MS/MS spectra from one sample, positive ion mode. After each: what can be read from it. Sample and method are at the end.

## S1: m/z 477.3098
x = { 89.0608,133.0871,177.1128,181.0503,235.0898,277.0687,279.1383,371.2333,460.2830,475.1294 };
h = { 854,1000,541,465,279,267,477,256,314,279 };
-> Fragments with one fitting formula: 133.0871 C6H13O3+, 89.0608 C4H9O2+. Retention time: 161 s.

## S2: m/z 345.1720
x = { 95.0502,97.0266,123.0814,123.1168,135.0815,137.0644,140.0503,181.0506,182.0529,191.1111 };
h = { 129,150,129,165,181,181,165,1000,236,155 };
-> C20H25O5+; most likely C20H24O5 as [M+H]+. No structure assigned. This scan alone may not settle the call. Estimated probability 0.80. Retention time: 166 s.
Possible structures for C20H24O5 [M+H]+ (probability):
- 3,4-Divanillyltetrahydrofuran, COc1cc(CC2COCC2Cc2ccc(O)c(OC)c2)ccc1O: 0.12
- C=CCC1CC2(C(C)Cc3ccc(OC)c(O)c3)OCOC2=CC1=O: 0.04
- Cinnamophilin, COc1cc(CC(C)C(C)C(=O)c2ccc(O)c(OC)c2)ccc1O: 0.03
- other: 0.81
Peaks:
- m/z 95.0502 C6H7O+
- m/z 123.0814 C8H11O+
- m/z 123.1168 C9H15+
- m/z 135.0815 C9H11O+
- m/z 181.0506 C9H9O4+

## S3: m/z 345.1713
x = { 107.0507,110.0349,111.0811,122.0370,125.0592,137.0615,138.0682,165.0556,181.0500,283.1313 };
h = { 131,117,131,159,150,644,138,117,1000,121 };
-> C20H25O5+; most likely C20H24O5 as [M+H]+. No structure assigned. This scan alone may not settle the call. Estimated probability 0.82. Retention time: 168 s.
Possible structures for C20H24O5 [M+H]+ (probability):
- 3,4-Divanillyltetrahydrofuran, COc1cc(CC2COCC2Cc2ccc(O)c(OC)c2)ccc1O: 0.13
- C=CCC1CC2(C(C)Cc3ccc(OC)c(O)c3)OCOC2=CC1=O: 0.04
- Cinnamophilin, COc1cc(CC(C)C(C)C(=O)c2ccc(O)c(OC)c2)ccc1O: 0.03
- other: 0.80
Peaks:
- m/z 111.0811 C7H11O+
- m/z 122.0370 C7H6O2+•
- m/z 138.0682 C8H10O2+•
- m/z 165.0556 C9H9O3+
- m/z 181.0500 C9H9O4+

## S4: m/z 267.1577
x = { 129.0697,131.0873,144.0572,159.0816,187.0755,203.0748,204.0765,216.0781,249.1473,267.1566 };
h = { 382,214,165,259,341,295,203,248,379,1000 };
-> Mass differences fit H2O to 249.1473. Retention time: 172 s.

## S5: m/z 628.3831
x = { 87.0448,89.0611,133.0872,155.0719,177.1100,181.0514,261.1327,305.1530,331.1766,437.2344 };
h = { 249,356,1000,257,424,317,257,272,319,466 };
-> Fragments with one fitting formula: 155.0719 C8H11O3+, 133.0872 C6H13O3+, 89.0611 C4H9O2+, 87.0448 C4H7O2+. Retention time: 202 s.

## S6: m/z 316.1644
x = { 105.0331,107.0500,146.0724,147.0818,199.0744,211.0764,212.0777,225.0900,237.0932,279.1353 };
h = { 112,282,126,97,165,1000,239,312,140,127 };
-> Likely metal adduct ion. Estimated probability 0.58. Retention time: 207 s.

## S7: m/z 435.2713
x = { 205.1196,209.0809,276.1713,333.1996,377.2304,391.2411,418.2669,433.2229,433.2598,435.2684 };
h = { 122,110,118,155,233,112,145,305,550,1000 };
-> No annotation. Retention time: 253 s.

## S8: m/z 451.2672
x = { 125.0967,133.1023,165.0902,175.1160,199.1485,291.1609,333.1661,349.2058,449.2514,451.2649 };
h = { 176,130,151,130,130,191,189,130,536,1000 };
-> Fragments with one fitting formula: 133.1023 C10H13+. Retention time: 255 s.

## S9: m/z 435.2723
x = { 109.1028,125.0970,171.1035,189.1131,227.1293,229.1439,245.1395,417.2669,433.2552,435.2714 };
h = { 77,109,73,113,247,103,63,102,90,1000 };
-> Fragments with one fitting formula: 125.0970 C8H13O+. Retention time: 276 s.

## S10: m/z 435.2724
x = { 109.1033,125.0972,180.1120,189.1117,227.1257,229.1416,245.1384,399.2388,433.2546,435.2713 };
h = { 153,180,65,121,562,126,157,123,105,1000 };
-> Fragments with one fitting formula: 125.0972 C8H13O+. Retention time: 278 s.

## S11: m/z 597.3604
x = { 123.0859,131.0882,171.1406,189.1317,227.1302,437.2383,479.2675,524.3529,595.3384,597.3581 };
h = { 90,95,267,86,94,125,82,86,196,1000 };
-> Unknown. Retention time: 294 s.

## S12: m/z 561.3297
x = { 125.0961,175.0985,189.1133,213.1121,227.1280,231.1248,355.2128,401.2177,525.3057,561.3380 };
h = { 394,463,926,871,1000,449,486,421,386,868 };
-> Not annotated. Retention time: 296 s.

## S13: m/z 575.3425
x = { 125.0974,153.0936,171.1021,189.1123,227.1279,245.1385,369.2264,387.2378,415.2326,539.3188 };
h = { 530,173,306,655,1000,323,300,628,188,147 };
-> Best ion formula, uncertain: C29H51O11+. Retention time: 310 s.
Peaks:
- m/z 125.0974 C8H13O+
- m/z 171.1021 C9H15O3+
- m/z 189.1123 C9H17O4+
- m/z 227.1279 C12H19O4+
- m/z 245.1385 C12H21O5+
- m/z 387.2378 C20H35O7+
- m/z 415.2326 C21H35O8+

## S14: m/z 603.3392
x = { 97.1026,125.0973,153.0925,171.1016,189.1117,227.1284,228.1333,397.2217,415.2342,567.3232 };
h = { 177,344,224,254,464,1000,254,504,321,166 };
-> Best ion formula, uncertain: C30H51O12+. Retention time: 317 s.
Peaks:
- m/z 97.1026 C7H13+
- m/z 125.0973 C8H13O+
- m/z 153.0925 C9H13O2+
- m/z 171.1016 C9H15O3+
- m/z 227.1284 C12H19O4+
- m/z 397.2217 C21H33O7+
- m/z 415.2342 C21H35O8+

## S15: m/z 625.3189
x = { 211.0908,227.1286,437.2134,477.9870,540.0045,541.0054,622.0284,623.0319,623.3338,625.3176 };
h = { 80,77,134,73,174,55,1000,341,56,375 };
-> Best ion formula, uncertain: C30H50NaO12+. This scan alone may not settle the call. Some main peaks are unassigned, so the spectrum may be mixed. Retention time: 317 s.

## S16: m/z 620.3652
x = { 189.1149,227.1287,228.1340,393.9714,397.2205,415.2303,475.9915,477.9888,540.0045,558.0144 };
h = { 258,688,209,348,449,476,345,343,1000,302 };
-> Composition C30H54NO12+; not identified further. This scan alone may not settle the call. Some main peaks are unassigned, so the spectrum may be mixed. Retention time: 317 s.

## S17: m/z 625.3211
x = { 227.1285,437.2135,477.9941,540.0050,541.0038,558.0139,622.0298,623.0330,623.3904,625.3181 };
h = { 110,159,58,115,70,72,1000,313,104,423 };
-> Best ion formula, uncertain: C30H50NaO12+. This scan alone may not settle the call. Some main peaks are unassigned, so the spectrum may be mixed. Retention time: 319 s.

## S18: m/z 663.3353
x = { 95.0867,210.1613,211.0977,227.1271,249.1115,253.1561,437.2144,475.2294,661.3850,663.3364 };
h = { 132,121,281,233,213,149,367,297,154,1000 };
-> Fragments with one fitting formula: 95.0867 C7H11+. Retention time: 335 s.

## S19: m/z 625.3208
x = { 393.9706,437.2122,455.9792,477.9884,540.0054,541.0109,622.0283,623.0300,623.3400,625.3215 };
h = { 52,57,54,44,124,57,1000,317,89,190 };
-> Best ion formula, uncertain: C30H50NaO12+. This scan alone may not settle the call. Some main peaks are unassigned, so the spectrum may be mixed. Retention time: 340 s.

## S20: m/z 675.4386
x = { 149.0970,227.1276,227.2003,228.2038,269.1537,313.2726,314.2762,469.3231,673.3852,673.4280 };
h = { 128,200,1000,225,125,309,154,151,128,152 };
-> Unknown. Retention time: 345 s.

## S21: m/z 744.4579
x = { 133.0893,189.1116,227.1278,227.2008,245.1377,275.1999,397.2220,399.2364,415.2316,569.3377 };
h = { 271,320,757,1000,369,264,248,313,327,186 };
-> No confident match or formula. Retention time: 351 s.

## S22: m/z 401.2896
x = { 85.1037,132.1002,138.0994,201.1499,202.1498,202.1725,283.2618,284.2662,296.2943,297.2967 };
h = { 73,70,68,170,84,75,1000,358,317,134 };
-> Best ion formula, uncertain: C22H41O6+. This scan alone may not settle the call. Retention time: 372 s.

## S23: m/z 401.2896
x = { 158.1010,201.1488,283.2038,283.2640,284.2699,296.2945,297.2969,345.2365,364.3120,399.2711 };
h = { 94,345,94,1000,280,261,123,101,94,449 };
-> Best ion formula, uncertain: C22H41O6+. Estimated probability 0.74. Retention time: 377 s.
Peaks:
- m/z 201.1488 C11H21O3+
- m/z 283.2640 C18H35O2+

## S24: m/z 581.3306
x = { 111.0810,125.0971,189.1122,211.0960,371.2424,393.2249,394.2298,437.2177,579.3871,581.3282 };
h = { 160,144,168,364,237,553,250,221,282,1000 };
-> Best ion formula, uncertain: C29H50NaO10+. Retention time: 380 s.
Peaks:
- m/z 111.0810 C7H11O+
- m/z 125.0971 C8H13O+
- m/z 189.1122 C9H17O4+
- m/z 211.0960 C9H16NaO4+
- m/z 393.2249 C20H34NaO6+
- m/z 437.2177 C21H34NaO8+
- m/z 581.3282 C29H50NaO10+ precursor

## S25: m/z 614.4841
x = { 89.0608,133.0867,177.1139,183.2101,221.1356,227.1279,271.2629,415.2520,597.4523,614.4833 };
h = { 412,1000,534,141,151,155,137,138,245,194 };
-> [M+NH4]+ of C31H64O10; a weak lead is CCCCCCCCCCCCCOCCOCCOCCOCCOCCOCCOCCOCCOCCO or something close to it. Class: Organooxygen compounds. Estimated probability 0.50. Retention time: 400 s.
Possible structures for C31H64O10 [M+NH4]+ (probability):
- CCCCCCCCCCCCCOCCOCCOCCOCCOCCOCCOCCOCCOCCO: 0.23
- other: 0.77
Peaks:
- m/z 89.0608 C4H9O2+
- m/z 133.0867 C6H13O3+
- m/z 177.1139 C8H17O4+
- m/z 227.1279 C12H19O4+
- m/z 271.2629 C17H35O2+
- m/z 614.4833 C31H68NO10+ precursor

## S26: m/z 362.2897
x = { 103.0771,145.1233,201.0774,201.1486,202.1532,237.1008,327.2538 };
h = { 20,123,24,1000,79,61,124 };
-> Best ion formula, uncertain: C19H40NO5+. Retention time: 402 s.
Peaks:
- m/z 145.1233 C8H17O2+
- m/z 201.1486 C11H21O3+
- m/z 327.2538 C19H35O4+

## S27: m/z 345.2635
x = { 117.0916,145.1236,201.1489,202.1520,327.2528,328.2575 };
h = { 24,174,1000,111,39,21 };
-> Best ion formula, uncertain: C19H37O5+. Retention time: 402 s.
Peaks:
- m/z 145.1236 C8H17O2+
- m/z 201.1489 C11H21O3+

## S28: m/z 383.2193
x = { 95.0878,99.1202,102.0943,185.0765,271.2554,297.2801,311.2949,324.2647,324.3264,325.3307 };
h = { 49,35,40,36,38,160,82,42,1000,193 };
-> Composition C19H36KO5+; not identified further. Another ion of the same compound would help confirm this. Some main peaks are unassigned, so the spectrum may be mixed. Retention time: 404 s.

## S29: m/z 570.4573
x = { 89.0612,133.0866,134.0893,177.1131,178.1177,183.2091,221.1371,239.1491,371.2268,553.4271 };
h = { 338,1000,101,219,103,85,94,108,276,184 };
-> C29H64NO9+; most likely C29H60O9 as [M+NH4]+. No structure assigned. This scan alone may not settle the call. Estimated probability 0.93. Retention time: 407 s.
Possible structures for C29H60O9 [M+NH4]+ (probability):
- CCCCCCCCCCCCCOCCOCCOCCOCCOCCOCCOCCOCCO: 0.30
- CC(C)CCCCCCCCCCOCCOCCOCCOCCOCCOCCOCCOCCO: 0.12
- other: 0.58
Peaks:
- m/z 133.0866 C6H13O3+
- m/z 177.1131 C8H17O4+
- m/z 239.1491 C10H23O6+

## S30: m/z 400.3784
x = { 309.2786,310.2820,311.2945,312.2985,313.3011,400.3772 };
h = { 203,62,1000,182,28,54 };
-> [M]+ of C24H50NO3; a weak lead is 2-hydroxyethyl-dimethyl-(2-octadecanoyloxyethyl)azanium, CCCCCCCCCCCCCCCCCC(=O)OCC[N+](C)(C)CCO or something close to it. Estimated probability 0.58. Retention time: 409 s.
Possible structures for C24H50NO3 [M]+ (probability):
- 2-hydroxyethyl-dimethyl-(2-octadecanoyloxyethyl)azanium, CCCCCCCCCCCCCCCCCC(=O)OCC[N+](C)(C)CCO: 0.58
- other: 0.42
Peaks:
- m/z 311.2945 C20H39O2+
- m/z 400.3772 C24H50NO3+ precursor

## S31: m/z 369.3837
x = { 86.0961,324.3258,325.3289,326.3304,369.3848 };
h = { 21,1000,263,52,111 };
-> [M+H]+ of C23H48N2O; probably Stearamidopropyl dimethylamine, CCCCCCCCCCCCCCCCCC(=O)NCCCN(C)C or a near isomer. Estimated probability 0.80. Retention time: 411 s.
Possible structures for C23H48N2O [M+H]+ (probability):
- Stearamidopropyl dimethylamine, CCCCCCCCCCCCCCCCCC(=O)NCCCN(C)C: 0.80
- other: 0.20
Peaks:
- m/z 324.3258 C21H42NO+
- m/z 369.3848 C23H49N2O+ precursor

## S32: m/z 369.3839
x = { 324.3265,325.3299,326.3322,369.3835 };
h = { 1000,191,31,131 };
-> [M+H]+ of C23H48N2O; probably Stearamidopropyl dimethylamine, CCCCCCCCCCCCCCCCCC(=O)NCCCN(C)C or a near isomer. Class: Fatty Acyls. Estimated probability 0.80. Retention time: 412 s.
Possible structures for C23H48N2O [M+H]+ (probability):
- Stearamidopropyl dimethylamine, CCCCCCCCCCCCCCCCCC(=O)NCCCN(C)C: 0.80
- other: 0.20
Peaks:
- m/z 324.3265 C21H42NO+
- m/z 369.3835 C23H49N2O+ precursor

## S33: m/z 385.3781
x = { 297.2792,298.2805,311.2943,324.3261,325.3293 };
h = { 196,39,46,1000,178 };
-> C23H49N2O2+; most likely C23H48N2O2 as [M+H]+. No structure assigned. Estimated probability 0.70. Retention time: 415 s.
Possible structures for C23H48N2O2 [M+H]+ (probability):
- N,N-dimethyl-3-(octadecanoylamino)propan-1-amine oxide, CCCCCCCCCCCCCCCCCC(=O)NCCC[N+](C)(C)[O-]: 0.49
- other: 0.51
Peaks:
- m/z 297.2792 C19H37O2+
- m/z 311.2943 C20H39O2+
- m/z 324.3261 C21H42NO+

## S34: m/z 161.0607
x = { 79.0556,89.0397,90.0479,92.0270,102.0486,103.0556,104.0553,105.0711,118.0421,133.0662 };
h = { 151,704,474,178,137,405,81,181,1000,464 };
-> [M+H-H2O]+ of C10H10O3, probably 4-Methoxycinnamic acid, COc1ccc(C=CC(=O)O)cc1. Class: Cinnamic acids and derivatives. Estimated probability 0.79. Retention time: 427 s.
Possible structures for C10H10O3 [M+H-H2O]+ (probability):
- 4-Methoxycinnamic acid, COc1ccc(C=CC(=O)O)cc1: 0.79
- 3-Methoxycinnamic acid, COc1cccc(C=CC(=O)O)c1: 0.03
- other: 0.18
Peaks:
- m/z 79.0556 C6H7+
- m/z 89.0397 C7H5+
- m/z 90.0479 C7H6+•
- m/z 92.0270 C6H4O+•
- m/z 103.0556 C8H7+
- m/z 105.0711 C8H9+
- m/z 118.0421 C8H6O+•
- m/z 133.0662 C9H9O+

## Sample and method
Species: Homo sapiens
MS platform: maXis
Clinical group: transplant recipients, chronic illness
Time: lab visit
Method: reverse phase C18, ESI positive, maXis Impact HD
Side: Left
Treatment: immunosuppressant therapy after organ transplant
Extract: methanol 100%
Material: face skin swab
Data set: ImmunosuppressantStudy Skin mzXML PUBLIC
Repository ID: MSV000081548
